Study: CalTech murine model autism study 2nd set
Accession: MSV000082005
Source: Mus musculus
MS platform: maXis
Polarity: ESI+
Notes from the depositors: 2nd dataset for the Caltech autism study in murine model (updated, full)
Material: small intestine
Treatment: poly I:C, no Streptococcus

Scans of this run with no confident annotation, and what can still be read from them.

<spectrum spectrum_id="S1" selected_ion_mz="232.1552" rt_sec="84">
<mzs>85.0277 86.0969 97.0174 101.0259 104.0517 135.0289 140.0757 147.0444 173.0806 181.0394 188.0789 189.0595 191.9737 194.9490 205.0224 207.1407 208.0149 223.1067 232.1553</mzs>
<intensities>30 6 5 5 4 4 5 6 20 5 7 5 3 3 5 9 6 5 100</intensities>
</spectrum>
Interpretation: Ion formula C11H22NO4+; adduct and structure open. A better scan would help confirm this.

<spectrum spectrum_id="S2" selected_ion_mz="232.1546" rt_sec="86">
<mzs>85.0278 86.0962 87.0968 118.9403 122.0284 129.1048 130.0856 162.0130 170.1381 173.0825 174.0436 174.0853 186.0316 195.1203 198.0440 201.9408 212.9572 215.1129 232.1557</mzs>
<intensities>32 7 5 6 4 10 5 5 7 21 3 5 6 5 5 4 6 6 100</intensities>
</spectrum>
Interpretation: Ion formula C11H22NO4+; adduct and structure open.

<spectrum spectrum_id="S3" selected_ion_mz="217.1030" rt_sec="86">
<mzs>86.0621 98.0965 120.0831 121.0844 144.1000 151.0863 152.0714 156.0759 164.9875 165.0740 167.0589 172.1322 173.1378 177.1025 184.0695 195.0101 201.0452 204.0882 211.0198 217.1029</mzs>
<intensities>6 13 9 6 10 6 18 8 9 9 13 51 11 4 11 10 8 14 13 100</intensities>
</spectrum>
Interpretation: Unassigned.

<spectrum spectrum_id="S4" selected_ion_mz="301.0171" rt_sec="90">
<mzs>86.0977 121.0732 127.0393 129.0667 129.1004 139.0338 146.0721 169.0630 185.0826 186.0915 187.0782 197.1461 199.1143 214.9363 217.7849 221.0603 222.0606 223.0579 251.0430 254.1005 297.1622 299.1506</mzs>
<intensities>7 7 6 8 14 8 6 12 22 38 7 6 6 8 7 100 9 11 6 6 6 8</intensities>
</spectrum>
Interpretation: Precursor loses SO3 to 221.0603.

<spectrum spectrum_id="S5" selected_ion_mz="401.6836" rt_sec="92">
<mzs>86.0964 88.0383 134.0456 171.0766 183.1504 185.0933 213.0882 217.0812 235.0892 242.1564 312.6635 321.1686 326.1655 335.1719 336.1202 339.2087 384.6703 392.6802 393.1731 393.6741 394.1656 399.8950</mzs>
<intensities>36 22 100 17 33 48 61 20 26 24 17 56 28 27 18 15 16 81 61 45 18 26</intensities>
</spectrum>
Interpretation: Low-mass fragments fit 171.0766 C7H11N2O3+, 86.0964 C5H12N+.

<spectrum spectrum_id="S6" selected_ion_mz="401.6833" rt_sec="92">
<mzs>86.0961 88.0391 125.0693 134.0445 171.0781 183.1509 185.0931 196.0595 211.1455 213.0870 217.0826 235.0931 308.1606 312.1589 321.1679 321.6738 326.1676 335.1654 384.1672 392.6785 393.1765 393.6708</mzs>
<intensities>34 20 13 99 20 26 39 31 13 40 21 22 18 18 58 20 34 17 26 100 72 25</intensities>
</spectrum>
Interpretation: Low-mass fragments fit 88.0391 C3H6NO2+, 86.0961 C5H12N+.

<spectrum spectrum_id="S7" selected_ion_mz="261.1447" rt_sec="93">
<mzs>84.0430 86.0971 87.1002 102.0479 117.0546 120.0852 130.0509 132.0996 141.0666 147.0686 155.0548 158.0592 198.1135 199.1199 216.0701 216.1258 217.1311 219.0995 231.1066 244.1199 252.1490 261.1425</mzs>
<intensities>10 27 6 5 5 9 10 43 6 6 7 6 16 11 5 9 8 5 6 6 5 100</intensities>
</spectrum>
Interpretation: Low-mass fragments fit 117.0546 C5H9O3+, 86.0971 C5H12N+.

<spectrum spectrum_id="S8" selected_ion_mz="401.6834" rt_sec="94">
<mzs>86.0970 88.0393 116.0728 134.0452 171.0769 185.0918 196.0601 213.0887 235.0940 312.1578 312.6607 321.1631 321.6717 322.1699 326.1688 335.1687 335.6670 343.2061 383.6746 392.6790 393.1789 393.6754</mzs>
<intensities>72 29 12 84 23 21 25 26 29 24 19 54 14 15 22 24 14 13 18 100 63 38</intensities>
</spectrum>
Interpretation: Low-mass fragments fit 171.0769 C7H11N2O3+, 88.0393 C3H6NO2+, 86.0970 C5H12N+.

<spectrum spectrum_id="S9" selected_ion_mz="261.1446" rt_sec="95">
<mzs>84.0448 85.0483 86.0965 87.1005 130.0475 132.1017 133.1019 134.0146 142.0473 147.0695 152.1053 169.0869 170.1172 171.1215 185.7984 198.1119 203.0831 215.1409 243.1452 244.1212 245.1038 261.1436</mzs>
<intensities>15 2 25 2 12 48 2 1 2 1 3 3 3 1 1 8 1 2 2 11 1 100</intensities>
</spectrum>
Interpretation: [M+H]+ of C11H20N2O5; a weak lead is 2-[[(4S)-4-amino-4-carboxybutanoyl]amino]hexanoic acid, CCCCC(NC(=O)CCC(N)C(=O)O)C(=O)O or something close to it. Class: Carboxylic acids and derivatives. Estimated probability 0.51.
Fragment ions: 84.0448: C4H6NO+ | 86.0965: C5H12N+ | 132.1017: C6H14NO2+ | 133.1019: C10H13+ | 169.0869: C9H13O3+ | 170.1172: C9H16NO2+ | 198.1119: C10H16NO3+ | 261.1436: C11H21N2O5+ (precursor)
Candidates for C11H20N2O5 [M+H]+, with the chance of each: gamma-Glutamylleucine, CC(C)CC(NC(=O)CCC(N)C(=O)O)C(=O)O 0.30 | gamma-Glu-Ile, CCC(C)C(NC(=O)CCC(N)C(=O)O)C(=O)O 0.15 | 2-[[(4S)-4-amino-4-carboxybutanoyl]amino]hexanoic acid, CCCCC(NC(=O)CCC(N)C(=O)O)C(=O)O 0.08 | none of these 0.47

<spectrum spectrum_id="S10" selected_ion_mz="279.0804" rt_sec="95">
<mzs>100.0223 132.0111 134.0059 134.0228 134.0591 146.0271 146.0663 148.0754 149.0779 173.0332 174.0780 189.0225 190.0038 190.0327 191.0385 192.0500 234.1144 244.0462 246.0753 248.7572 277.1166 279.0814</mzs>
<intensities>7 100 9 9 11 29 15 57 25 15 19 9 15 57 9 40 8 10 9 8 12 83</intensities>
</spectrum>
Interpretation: Tentatively O=C(O)C1CSC(Cc2c[nH]c3ccc(O)cc23)N1 (C13H14N2O3S, [M+H]+). A better scan would help confirm this. Estimated probability 0.65.
Fragment ions: 100.0223: C4H6NS+ | 132.0111: C4H6NO2S+ | 134.0059: C7H4NS+ | 134.0228: C7H4NO2+ | 134.0591: C8H8NO+ | 146.0271: C5H8NO2S+ | 148.0754: C9H10NO+ | 174.0780: C10H10N2O+• | 190.0327: C10H8NOS+ | 279.0814: C13H15N2O3S+ (precursor)
Candidates for C13H14N2O3S [M+H]+, with the chance of each: O=C(O)C1CSC(Cc2c[nH]c3ccc(O)cc23)N1 0.65 | none of these 0.35

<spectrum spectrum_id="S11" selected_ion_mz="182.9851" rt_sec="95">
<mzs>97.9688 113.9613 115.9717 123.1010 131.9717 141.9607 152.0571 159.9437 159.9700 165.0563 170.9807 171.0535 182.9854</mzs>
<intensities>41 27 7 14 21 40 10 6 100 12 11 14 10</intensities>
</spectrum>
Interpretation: Reads as inorganic or metal-containing ion. Estimated probability 0.80.

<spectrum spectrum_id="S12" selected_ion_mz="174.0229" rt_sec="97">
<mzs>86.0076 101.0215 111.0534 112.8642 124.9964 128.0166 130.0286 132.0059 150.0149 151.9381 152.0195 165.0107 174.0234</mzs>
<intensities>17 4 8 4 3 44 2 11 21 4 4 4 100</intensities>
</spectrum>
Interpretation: Tentative composition C6H8NO3S+. A better scan would help confirm this.

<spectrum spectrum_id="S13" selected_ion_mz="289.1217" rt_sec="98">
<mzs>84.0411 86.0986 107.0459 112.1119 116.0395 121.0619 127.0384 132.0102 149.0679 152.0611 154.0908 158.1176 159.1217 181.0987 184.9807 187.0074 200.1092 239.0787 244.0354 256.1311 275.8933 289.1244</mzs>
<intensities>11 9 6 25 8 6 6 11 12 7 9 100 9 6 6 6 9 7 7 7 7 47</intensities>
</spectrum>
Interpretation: Low-mass fragments fit 158.1176 C8H16NO2+, 112.1119 C7H14N+.

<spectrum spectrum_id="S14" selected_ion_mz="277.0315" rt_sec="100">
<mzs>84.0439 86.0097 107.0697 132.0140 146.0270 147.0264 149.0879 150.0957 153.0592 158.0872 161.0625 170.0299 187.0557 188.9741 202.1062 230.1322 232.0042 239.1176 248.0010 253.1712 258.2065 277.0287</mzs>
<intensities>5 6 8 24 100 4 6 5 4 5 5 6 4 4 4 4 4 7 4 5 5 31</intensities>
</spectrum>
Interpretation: Tentative composition C9H13N2O4S2+. Estimated probability 0.54.
Fragment ions: 84.0439: C4H6NO+ | 146.0270: C5H8NO2S+ | 147.0264: C9H7S+ | 161.0625: C7H13O2S+ | 277.0287: C9H13N2O4S2+ (precursor)
Candidates for C9H12N2O4S2 [M+H]+, with the chance of each: CSCC(=O)NC1C(=O)N2C(C(=O)O)SCC12 0.23 | O=C(O)C1CSC(N2CCC(=S)C2C(=O)O)N1 0.06 | none of these 0.71

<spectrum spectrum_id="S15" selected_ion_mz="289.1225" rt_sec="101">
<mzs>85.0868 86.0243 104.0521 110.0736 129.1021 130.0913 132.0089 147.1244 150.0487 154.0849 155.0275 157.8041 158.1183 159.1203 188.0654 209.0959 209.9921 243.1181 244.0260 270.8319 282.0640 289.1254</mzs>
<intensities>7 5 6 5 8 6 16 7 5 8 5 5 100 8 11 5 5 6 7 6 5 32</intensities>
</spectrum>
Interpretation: Low-mass fragments fit 129.1021 C6H13N2O+, 86.0243 C3H4NO2+.

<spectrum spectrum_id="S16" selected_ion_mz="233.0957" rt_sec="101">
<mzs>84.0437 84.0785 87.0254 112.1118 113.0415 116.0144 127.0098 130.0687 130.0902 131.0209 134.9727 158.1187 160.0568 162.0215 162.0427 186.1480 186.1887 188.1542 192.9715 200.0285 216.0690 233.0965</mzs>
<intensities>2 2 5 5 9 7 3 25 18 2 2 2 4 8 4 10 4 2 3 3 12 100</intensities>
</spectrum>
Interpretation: C9H17N2O3S+; most likely C9H16N2O3S as [M+H]+. No structure assigned. Estimated probability 0.76.
Fragment ions: 84.0437: C4H6NO+ | 87.0254: C4H7S+ | 112.1118: C7H14N+ | 113.0415: C6H9S+ | 130.0687: C6H12NS+ | 162.0215: C5H8NO3S+ | 216.0690: C9H14NO3S+ | 233.0965: C9H17N2O3S+ (precursor)

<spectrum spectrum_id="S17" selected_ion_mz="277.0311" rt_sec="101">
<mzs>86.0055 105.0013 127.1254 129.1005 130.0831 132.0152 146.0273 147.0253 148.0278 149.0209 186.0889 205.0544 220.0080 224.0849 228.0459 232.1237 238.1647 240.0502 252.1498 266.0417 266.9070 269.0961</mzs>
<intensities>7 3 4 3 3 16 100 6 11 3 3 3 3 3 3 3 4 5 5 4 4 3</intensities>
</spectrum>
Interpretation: Tentative composition C9H13N2O4S2+. Estimated probability 0.53.
Fragment ions: 86.0055: C3H4NS+ | 146.0273: C5H8NO2S+
Candidates for C9H12N2O4S2 [M+H]+, with the chance of each: CSCC(=O)NC1C(=O)N2C(C(=O)O)SCC12 0.19 | O=C(O)C1CSC(N2CCC(=S)C2C(=O)O)N1 0.10 | none of these 0.71

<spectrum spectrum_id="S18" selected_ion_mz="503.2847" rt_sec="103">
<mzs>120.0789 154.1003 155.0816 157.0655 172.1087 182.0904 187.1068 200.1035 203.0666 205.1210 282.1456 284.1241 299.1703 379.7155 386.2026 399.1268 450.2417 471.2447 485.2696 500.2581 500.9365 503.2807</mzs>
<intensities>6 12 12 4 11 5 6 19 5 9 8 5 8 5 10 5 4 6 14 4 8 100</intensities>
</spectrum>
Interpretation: Low-mass fragments fit 155.0816 C7H11N2O2+.

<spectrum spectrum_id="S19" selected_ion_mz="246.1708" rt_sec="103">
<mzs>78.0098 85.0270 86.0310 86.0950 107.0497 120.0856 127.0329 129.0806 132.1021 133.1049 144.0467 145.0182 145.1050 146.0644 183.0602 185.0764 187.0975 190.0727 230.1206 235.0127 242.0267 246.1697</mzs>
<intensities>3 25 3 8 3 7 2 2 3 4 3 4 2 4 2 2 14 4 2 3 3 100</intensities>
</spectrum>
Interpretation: Tentative composition C12H24NO4+.

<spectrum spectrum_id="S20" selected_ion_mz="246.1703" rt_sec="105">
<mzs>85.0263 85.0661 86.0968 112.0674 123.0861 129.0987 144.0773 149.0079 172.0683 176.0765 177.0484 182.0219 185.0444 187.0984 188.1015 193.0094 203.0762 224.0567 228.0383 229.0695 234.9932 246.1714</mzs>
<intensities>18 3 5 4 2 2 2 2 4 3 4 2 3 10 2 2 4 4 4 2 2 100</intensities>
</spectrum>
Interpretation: Tentative composition C12H24NO4+.

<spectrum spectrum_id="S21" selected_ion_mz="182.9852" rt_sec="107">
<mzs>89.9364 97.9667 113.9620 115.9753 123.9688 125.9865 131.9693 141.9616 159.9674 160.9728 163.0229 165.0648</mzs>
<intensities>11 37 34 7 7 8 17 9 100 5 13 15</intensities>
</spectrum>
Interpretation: Reads as inorganic or metal-containing ion. Estimated probability 0.80.

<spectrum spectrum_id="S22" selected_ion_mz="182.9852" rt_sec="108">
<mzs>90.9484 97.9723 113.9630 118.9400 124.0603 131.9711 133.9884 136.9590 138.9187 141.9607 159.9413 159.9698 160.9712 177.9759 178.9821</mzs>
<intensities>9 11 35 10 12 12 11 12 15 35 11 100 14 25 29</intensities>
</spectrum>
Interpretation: Reads as inorganic or metal-containing ion. Estimated probability 0.80.
